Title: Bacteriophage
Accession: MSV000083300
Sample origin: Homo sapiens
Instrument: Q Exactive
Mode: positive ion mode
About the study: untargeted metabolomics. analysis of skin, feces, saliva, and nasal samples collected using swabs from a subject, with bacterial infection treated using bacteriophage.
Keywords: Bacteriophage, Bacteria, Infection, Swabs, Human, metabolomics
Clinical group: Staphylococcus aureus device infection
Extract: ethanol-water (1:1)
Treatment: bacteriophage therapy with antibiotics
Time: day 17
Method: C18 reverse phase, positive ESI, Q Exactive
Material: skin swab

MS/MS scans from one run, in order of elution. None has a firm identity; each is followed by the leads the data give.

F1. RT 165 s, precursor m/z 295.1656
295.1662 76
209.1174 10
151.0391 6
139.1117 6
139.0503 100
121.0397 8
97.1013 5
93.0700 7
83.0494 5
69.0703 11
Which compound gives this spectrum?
Formula candidates: C15H23N2O4+, score 0.76. Top candidate: [M+H]+ of C15H22N2O4. If C15H23N2O4+: main product ions: 209.1174 C12H17O3+, 139.0503 C6H7N2O2+, 121.0397 C6H5N2O+, 69.0703 C5H9+. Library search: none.

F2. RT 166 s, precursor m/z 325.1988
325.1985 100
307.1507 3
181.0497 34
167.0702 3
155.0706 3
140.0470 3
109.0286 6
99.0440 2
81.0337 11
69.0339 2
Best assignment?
Ion formula probably C16H30NaO5+. This scan alone may not settle the call.

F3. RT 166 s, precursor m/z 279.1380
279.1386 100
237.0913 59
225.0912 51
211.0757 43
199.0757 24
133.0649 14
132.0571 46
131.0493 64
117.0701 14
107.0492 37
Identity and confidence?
Neutral losses: C3H6 to 237.0913, C5H8 to 211.0757. Main product ions: 237.0913 C16H13O2+, 225.0912 C15H13O2+, 211.0757 C14H11O2+, 131.0493 C9H7O+. C19H19O2+; most likely C19H18O2 as [M+H]+. No structure assigned.
Candidates, with the chance of each: Oc1ccc2cc1Oc1ccc(cc1)CCC=CC=CC2 as [M+H]+, p=26% | Oc1ccc2cc1Oc1ccc(cc1)CCC=CC(O)CC2 as [M+H-H2O]+, p=4% | none of these, p=70%

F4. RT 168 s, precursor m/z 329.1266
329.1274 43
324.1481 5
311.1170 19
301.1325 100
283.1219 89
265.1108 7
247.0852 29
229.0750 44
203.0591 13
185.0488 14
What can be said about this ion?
Reads as metal adduct ion.

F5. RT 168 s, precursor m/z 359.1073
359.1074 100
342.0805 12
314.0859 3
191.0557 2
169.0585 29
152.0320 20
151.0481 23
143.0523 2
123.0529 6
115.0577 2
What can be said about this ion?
Neutral losses: NH3 to 342.0805, CH3NO to 314.0859. Fragments: 342.0805 C13H21NNaO4S2+, 314.0859 C12H21NNaO3S2+, 169.0585 C5H10N2NaO3+, 152.0320 C5H7NNaO3+, 151.0481 C5H8N2NaO2+, 123.0529 C4H8N2NaO+. C13H24N2NaO4S2+; most likely C13H24N2O4S2 as [M+Na]+. No structure assigned.

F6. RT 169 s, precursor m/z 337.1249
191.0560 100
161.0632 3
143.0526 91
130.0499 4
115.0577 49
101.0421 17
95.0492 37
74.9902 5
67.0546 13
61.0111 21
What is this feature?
C13H25N2O4S2+; most likely C13H24N2O4S2 as [M+H]+. No structure assigned. Class: Carboxylic acids and derivatives. Another ion of the same compound would help confirm this.

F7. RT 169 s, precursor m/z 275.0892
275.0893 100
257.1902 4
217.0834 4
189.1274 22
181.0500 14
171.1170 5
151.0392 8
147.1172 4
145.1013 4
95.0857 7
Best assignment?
Main product ions: 181.0500 C9H9O4+, 151.0392 C8H7O3+. Ion formula probably C13H16NaO5+.

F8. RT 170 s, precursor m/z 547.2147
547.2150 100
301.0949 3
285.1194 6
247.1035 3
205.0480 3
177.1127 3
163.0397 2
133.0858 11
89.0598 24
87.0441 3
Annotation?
Small ions: 133.0858 C6H13O3+, 89.0598 C4H9O2+, 87.0441 C4H7O2+. Commonly read as 133.0858 (polyethylene glycol unit), 89.0598 (polyethylene glycol unit), though other structures fit. No formula scored well. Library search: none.

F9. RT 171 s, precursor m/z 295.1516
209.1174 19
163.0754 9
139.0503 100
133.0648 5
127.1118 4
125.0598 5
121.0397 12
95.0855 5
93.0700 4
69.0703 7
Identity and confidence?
Ion formula probably C14H24NaO5+. This scan alone may not settle the call.

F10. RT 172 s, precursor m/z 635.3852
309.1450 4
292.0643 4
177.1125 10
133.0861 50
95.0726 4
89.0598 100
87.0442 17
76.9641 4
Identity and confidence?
Fragment formulas: 133.0861 C6H13O3+, 89.0598 C4H9O2+. Likely HO-PEG14-OH, OCCOCCOCCOCCOCCOCCOCCOCCOCCOCCOCCOCCOCCOCCO (C28H58O15, [M+H]+).
Candidates for C28H58O15 [M+H]+, with the chance of each: HO-PEG14-OH, OCCOCCOCCOCCOCCOCCOCCOCCOCCOCCOCCOCCOCCOCCO, p=82% | none of these, p=18%

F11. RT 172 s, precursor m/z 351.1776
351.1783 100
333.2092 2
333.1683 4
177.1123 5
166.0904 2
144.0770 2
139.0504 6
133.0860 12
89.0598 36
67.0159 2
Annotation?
Neutral losses: H2O to 333.1683. Ion formula probably C17H28NaO6+. This scan alone may not settle the call.

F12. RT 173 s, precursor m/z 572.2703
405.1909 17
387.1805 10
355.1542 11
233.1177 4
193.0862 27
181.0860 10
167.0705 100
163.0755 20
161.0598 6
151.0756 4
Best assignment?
Fragment formulas: 193.0862 C11H13O3+, 167.0705 C9H11O3+. [M+NH4]+ of C27H38O12; a weak lead is Ssioriside, COc1cc(CC(CO)C(COC2OCC(O)C(O)C2O)Cc2cc(OC)c(O)c(OC)c2)cc(OC)c1O or something close to it.
Candidates for C27H38O12 [M+NH4]+, with the chance of each: Ssioriside, COc1cc(CC(CO)C(COC2OCC(O)C(O)C2O)Cc2cc(OC)c(O)c(OC)c2)cc(OC)c1O, p=69% | none of these, p=31%

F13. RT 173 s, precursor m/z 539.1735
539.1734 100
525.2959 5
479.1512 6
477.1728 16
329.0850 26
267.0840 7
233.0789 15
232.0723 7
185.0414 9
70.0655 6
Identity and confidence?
Neutral losses: C2H4O2 to 479.1512. Small ions: 70.0655 C4H8N+. Commonly read as 70.0655 (proline immonium), though other structures fit. No formula scored well. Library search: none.

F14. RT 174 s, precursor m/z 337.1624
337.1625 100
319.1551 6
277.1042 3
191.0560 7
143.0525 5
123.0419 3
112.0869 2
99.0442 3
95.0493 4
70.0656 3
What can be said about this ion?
Small ions: 112.0869 C5H10N3+, 99.0442 C5H7O2+, 95.0493 C6H7O+, 70.0656 C4H8N+. Commonly read as 70.0656 (proline immonium), though other structures fit. No formula scored well. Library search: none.

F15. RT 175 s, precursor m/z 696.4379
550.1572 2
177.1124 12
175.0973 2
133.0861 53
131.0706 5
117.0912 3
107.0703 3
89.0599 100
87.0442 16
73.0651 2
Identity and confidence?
Assigned ions: 133.0861 C6H13O3+, 89.0599 C4H9O2+. Likely HO-PEG15-OH, OCCOCCOCCOCCOCCOCCOCCOCCOCCOCCOCCOCCOCCOCCOCCO (C30H62O16, [M+NH4]+). Class: Organooxygen compounds.
Candidates for C30H62O16 [M+NH4]+, with the chance of each: HO-PEG15-OH, OCCOCCOCCOCCOCCOCCOCCOCCOCCOCCOCCOCCOCCOCCOCCO, p=89% | none of these, p=11%

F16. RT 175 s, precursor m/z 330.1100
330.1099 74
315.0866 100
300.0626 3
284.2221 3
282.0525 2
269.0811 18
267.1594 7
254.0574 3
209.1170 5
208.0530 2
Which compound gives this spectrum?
Reads as metal adduct ion.

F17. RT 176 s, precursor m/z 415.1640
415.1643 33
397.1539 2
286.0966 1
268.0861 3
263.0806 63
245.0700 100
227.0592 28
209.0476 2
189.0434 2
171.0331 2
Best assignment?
No formula scored well. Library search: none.

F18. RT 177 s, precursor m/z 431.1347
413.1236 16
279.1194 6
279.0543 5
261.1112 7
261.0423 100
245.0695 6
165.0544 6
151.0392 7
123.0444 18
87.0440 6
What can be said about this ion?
Neutral losses: H2O to 413.1236. Small ions: 123.0444 C7H7O2+, 87.0440 C4H7O2+. No formula scored well. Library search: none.

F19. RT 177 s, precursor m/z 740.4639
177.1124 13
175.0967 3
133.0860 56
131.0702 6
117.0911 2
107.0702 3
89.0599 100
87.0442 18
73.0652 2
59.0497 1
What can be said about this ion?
Fragment formulas: 133.0860 C6H13O3+, 89.0599 C4H9O2+. Likely HO-PEG16-OH, OCCOCCOCCOCCOCCOCCOCCOCCOCCOCCOCCOCCOCCOCCOCCOCCO (C32H66O17, [M+NH4]+). Class: Organooxygen compounds.
Candidates for C32H66O17 [M+NH4]+, with the chance of each: HO-PEG16-OH, OCCOCCOCCOCCOCCOCCOCCOCCOCCOCCOCCOCCOCCOCCOCCOCCO, p=84% | none of these, p=16%

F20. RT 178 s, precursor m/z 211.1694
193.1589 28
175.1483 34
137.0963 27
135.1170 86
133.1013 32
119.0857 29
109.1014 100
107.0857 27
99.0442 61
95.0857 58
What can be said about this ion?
Neutral losses: H2O to 193.1589, 2 H2O to 175.1483. Small ions: 137.0963 C9H13O+, 135.1170 C10H15+, 109.1014 C8H13+, 107.0857 C8H11+, 99.0442 C5H7O2+, 95.0857 C7H11+. No formula scored well. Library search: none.

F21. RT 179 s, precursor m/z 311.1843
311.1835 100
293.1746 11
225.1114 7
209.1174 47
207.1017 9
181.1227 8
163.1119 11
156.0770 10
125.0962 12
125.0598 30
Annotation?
Neutral losses: H2O to 293.1746. Small ions: 163.1119 C11H15O+, 156.0770 C6H10N3O2+, 125.0962 C8H13O+, 125.0598 C7H9O2+. No formula scored well. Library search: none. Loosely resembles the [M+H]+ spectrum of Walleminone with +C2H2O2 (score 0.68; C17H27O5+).

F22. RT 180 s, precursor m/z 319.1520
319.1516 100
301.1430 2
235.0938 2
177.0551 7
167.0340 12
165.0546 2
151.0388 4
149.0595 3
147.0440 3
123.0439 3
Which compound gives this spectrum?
Assigned ions: 177.0551 C10H9O3+, 167.0340 C8H7O4+, 151.0388 C8H7O3+. C16H24NaO5+; most likely C16H24O5 as [M+Na]+. No structure assigned.

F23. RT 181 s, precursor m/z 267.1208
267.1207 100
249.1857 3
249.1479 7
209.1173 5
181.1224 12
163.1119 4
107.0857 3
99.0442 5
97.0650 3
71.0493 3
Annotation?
Fragment formulas: 209.1173 C12H17O3+, 181.1224 C11H17O2+, 163.1119 C11H15O+, 99.0442 C5H7O2+. C12H20NaO5+; most likely C12H20O5 as [M+Na]+. No structure assigned.

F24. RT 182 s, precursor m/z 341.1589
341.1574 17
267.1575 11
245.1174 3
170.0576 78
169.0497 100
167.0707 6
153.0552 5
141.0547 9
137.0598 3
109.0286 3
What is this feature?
Neutral losses: C2H2O3 to 267.1575. Small ions: 169.0497 C8H9O4+, 167.0707 C9H11O3+, 141.0547 C7H9O3+. Formula candidates: C17H25O7+, score 0.24. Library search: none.

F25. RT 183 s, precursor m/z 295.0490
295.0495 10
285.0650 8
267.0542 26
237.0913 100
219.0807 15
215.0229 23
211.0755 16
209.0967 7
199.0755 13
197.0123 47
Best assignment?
Reads as metal adduct ion. This scan alone may not settle the call.

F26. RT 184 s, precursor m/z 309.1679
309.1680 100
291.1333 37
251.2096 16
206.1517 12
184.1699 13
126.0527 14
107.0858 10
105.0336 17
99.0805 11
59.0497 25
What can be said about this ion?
Small ions: 107.0858 C8H11+, 99.0805 C6H11O+, 59.0497 C3H7O+. Formula candidates: C13H29N2O2S2+, score 0.18. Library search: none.

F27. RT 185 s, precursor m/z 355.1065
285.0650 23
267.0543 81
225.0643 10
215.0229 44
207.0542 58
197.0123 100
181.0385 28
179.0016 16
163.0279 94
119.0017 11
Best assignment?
Reads as metal adduct ion.

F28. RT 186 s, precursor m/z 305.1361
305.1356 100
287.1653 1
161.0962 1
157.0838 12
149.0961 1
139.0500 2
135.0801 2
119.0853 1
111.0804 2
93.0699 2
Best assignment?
Assigned ions: 157.0838 C6H14NaO3+, 111.0804 C7H11O+. C15H22NaO5+; most likely C15H22O5 as [M+Na]+. No structure assigned.

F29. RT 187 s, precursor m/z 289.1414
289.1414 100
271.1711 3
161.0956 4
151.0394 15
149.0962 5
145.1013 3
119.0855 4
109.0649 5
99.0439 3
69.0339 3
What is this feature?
Fragments: 151.0394 C8H7O3+, 149.0962 C10H13O+, 109.0649 C7H9O+. Ion formula probably C15H22NaO4+.
Candidates for C15H22O4 [M+Na]+, with the chance of each: CC(=O)C=CC12OC1(C)CCC(OC(C)=O)C2(C)C, p=4% | Verrucarol, CC1=CC2OC3CC(O)C(C)(C2(CO)CC1)C31CO1, p=3% | CC(C)=C1CCC23COC(C2)C(C(=O)OO)CCC13, p=3% | none of these, p=90%

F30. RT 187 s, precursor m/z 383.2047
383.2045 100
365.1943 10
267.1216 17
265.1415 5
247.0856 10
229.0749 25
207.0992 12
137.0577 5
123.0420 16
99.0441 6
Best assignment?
Neutral losses: H2O to 365.1943. Peaks explained: 267.1216 C12H20NaO5+, 207.0992 C10H16NaO3+, 123.0420 C5H8NaO2+. C18H32NaO7+; most likely C18H32O7 as [M+Na]+. No structure assigned.

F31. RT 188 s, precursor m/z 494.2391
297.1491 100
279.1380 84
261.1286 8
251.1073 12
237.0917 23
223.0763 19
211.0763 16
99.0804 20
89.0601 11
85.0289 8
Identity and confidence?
Fragments: 297.1491 C19H21O3+, 237.0917 C16H13O2+. [M+NH4]+ of C25H32O9; a weak lead is OCC1OC(OC2CCc3ccc(O)c(c3)-c3cc(ccc3O)CCC(O)C2)C(O)C(O)C1O or something close to it.
Candidates for C25H32O9 [M+NH4]+, with the chance of each: OCC1OC(OC2CCc3ccc(O)c(c3)-c3cc(ccc3O)CCC(O)C2)C(O)C(O)C1O, p=26% | none of these, p=74%

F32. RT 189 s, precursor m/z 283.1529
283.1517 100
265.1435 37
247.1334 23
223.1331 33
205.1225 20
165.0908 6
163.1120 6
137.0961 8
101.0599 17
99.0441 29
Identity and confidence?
Neutral losses: H2O to 265.1435, C6H10O4 to 137.0961. Small ions: 163.1120 C11H15O+, 137.0961 C9H13O+, 101.0599 C5H9O2+, 99.0441 C5H7O2+. No formula scored well. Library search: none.

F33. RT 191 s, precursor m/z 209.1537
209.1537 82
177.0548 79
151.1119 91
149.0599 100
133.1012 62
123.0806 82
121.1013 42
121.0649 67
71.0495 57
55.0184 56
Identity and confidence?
Assigned ions: 151.1119 C10H15O+, 123.0806 C8H11O+. The ion is C13H21O2+.

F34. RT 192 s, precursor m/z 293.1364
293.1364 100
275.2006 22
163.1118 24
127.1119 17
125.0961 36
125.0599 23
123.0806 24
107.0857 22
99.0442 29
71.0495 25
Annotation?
Small ions: 163.1118 C11H15O+, 127.1119 C8H15O+, 125.0961 C8H13O+, 125.0599 C7H9O2+, 123.0806 C8H11O+, 107.0857 C8H11+, 99.0442 C5H7O2+, 71.0495 C4H7O+. No formula scored well. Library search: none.
